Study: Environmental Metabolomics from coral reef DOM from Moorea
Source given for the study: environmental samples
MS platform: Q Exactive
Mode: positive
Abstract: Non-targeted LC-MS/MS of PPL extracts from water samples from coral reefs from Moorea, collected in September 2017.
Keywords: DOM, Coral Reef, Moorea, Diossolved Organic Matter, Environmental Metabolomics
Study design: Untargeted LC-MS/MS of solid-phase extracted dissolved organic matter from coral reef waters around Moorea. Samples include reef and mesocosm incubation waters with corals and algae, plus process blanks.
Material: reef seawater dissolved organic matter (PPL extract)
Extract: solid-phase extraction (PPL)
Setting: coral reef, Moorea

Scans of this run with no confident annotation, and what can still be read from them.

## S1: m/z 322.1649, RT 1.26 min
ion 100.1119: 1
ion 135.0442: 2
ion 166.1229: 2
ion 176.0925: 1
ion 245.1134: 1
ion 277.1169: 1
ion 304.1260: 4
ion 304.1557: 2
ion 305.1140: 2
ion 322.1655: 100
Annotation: By mass alone: 166.1229 C10H16NO+, 100.1119 C6H14N+. No formula scored well. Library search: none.

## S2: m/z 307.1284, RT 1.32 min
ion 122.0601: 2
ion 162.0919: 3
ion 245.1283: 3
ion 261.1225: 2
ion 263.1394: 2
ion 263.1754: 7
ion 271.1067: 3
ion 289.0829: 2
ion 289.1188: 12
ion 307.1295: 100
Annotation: By mass alone: 122.0601 C7H8NO+. No formula scored well. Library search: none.

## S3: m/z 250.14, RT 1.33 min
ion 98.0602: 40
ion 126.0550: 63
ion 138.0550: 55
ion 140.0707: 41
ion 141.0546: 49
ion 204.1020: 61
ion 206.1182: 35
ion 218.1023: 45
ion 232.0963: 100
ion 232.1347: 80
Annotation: By mass alone: 141.0546 C7H9O3+, 140.0707 C7H10NO2+, 126.0550 C6H8NO2+, 98.0602 C5H8NO+. No formula scored well. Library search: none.

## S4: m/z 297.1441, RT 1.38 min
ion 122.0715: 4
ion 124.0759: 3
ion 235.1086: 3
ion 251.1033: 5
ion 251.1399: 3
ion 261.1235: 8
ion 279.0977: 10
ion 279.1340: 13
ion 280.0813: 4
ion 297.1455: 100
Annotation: By mass alone: 124.0759 C7H10NO+, 122.0715 C6H8N3+. No formula scored well. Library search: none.

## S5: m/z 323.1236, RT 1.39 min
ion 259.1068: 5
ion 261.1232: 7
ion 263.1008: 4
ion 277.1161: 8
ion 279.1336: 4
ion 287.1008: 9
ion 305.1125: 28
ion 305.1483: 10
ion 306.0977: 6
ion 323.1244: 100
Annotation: No formula scored well. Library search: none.

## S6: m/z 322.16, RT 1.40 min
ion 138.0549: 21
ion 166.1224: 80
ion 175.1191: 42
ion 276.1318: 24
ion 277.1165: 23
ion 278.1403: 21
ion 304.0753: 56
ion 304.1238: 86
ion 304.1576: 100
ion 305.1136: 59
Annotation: By mass alone: 138.0549 C7H8NO2+. No formula scored well. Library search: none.

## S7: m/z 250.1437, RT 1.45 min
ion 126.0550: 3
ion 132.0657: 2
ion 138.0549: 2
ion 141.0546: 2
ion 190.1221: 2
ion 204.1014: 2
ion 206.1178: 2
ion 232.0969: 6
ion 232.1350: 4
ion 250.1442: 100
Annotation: By mass alone: 141.0546 C7H9O3+, 138.0549 C7H8NO2+, 132.0657 C5H10NO3+, 126.0550 C6H8NO2+. No formula scored well. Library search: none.

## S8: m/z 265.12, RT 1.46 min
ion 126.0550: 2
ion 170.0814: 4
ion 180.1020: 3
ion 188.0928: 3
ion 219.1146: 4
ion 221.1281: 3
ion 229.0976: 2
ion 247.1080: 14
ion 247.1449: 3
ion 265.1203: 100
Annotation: By mass alone: 170.0814 C8H12NO3+, 126.0550 C6H8NO2+. No formula scored well. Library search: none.

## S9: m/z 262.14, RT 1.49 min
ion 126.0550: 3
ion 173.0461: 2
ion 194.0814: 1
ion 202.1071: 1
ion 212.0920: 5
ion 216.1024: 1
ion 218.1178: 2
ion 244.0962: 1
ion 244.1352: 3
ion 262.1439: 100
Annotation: By mass alone: 126.0550 C6H8NO2+. No formula scored well. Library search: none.

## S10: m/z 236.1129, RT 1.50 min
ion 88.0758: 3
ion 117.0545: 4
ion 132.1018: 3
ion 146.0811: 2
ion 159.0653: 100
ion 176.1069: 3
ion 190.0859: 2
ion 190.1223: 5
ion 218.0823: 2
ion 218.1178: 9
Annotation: By mass alone: 159.0653 C7H11O4+. No formula scored well. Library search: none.

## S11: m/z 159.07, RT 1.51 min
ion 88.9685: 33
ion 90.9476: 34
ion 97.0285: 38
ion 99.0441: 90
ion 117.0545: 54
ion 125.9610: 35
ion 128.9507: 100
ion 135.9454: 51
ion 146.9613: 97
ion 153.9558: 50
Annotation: Likely inorganic or metal-containing ion. This scan alone may not settle the call.

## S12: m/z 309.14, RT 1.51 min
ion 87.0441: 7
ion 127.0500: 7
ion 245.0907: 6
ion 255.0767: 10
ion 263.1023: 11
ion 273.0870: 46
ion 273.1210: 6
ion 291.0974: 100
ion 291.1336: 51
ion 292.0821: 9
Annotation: By mass alone: 127.0500 C5H7N2O2+, 87.0441 C4H7O2+. No formula scored well. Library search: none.

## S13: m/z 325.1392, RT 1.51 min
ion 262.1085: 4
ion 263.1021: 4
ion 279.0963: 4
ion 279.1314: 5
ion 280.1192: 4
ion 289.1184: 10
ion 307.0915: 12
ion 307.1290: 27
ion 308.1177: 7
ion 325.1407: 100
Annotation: No formula scored well. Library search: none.

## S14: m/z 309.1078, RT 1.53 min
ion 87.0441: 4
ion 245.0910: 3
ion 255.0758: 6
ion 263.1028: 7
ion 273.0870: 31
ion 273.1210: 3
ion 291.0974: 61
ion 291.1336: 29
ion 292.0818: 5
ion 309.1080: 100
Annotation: By mass alone: 87.0441 C4H7O2+. No formula scored well. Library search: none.

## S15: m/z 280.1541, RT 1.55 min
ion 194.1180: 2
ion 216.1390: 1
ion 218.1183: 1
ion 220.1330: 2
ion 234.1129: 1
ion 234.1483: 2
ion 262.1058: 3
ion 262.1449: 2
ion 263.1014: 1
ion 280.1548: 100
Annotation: No formula scored well. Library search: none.

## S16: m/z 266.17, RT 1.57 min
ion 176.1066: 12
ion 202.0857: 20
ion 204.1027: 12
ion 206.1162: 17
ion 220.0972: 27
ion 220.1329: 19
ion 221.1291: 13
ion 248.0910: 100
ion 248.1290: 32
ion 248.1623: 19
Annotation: No formula scored well. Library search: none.

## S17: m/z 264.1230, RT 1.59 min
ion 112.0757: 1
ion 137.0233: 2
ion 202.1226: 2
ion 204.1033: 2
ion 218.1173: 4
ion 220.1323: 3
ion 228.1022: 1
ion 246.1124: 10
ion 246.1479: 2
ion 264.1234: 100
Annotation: By mass alone: 112.0757 C6H10NO+. No formula scored well. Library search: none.

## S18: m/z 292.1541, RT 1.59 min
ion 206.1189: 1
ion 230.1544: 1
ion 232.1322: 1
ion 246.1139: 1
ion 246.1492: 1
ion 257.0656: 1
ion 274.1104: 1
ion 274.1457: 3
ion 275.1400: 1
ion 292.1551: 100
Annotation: No formula scored well. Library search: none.

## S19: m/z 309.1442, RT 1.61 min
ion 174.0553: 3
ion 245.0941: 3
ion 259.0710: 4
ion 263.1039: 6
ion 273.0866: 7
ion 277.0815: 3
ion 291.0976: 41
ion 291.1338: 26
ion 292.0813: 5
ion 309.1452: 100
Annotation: No formula scored well. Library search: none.

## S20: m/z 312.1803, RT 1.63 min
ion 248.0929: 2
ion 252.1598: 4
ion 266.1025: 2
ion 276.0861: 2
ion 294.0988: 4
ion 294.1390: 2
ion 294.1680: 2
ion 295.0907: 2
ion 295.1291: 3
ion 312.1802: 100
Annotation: No formula scored well. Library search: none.

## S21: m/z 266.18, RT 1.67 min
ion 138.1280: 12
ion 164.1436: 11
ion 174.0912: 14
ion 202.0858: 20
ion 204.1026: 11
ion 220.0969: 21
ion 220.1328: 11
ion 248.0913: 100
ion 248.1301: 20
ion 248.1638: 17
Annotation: No formula scored well. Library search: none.

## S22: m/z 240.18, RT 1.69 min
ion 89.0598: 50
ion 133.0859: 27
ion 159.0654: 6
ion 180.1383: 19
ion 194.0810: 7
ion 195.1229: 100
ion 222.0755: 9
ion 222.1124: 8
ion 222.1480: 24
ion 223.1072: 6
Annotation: No formula scored well. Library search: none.

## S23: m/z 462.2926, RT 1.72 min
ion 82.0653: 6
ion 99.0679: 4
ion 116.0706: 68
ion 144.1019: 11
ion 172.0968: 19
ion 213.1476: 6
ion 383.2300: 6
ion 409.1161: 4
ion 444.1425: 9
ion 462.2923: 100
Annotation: By mass alone: 172.0968 C8H14NO3+, 144.1019 C7H14NO2+, 116.0706 C5H10NO2+, 82.0653 C5H8N+. No formula scored well. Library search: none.

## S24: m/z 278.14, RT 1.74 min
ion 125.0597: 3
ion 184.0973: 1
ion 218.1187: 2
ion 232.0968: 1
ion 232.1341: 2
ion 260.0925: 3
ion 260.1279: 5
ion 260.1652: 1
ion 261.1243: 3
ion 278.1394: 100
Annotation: By mass alone: 125.0597 C7H9O2+. No formula scored well. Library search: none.

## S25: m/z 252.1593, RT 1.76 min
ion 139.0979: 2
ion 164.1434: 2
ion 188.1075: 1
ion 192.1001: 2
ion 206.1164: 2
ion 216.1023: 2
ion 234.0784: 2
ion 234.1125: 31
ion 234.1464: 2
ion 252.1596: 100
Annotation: By mass alone: 164.1434 C11H18N+. No formula scored well. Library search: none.

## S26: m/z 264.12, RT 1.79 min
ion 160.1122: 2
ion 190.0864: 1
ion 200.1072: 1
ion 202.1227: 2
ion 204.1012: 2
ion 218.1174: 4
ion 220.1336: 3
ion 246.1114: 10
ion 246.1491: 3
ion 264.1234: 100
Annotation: No formula scored well. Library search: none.

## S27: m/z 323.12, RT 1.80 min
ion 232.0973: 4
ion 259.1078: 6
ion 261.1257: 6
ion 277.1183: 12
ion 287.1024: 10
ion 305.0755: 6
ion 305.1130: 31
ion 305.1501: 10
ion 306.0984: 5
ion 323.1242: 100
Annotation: No formula scored well. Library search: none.

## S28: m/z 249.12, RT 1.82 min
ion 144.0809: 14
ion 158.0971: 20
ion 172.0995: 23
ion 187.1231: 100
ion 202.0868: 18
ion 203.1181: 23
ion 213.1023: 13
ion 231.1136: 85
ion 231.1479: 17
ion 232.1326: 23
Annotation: No formula scored well. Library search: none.

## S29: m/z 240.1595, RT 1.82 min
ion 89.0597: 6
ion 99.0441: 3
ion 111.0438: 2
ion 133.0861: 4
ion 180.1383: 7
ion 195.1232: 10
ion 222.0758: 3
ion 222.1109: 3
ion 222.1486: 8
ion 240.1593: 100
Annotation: By mass alone: 133.0861 C6H13O3+, 99.0441 C5H7O2+, 89.0597 C4H9O2+. No formula scored well. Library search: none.

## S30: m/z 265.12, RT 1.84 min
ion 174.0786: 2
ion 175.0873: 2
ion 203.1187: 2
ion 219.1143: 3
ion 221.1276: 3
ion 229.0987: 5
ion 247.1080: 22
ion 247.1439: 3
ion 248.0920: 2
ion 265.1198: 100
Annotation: No formula scored well. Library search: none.
